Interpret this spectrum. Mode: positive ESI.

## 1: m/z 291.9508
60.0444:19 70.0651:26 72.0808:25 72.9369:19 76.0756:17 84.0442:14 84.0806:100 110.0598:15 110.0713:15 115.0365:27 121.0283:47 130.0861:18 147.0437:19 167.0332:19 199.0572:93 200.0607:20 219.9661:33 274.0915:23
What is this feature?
Fragments with one fitting formula: 84.0806 C5H10N+, 84.0442 C4H6NO+, 76.0756 C3H10NO+, 72.0808 C4H10N+, 70.0651 C4H8N+, 60.0444 C2H6NO+. Possible markers: 84.0806 (lysine or pipecolate immonium), 70.0651 (proline immonium). Eluted at 63 s.

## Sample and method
Sample origin: Mus musculus
Mass spectrometer: Q Exactive
Study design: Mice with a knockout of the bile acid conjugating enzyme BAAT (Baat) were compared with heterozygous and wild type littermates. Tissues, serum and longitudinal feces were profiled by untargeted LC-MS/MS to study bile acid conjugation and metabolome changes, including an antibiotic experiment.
Extract: 70% methanol
Genotype: heterozygous Baat knockout
Material: feces
Title: BAAT knockout mouse metabolome
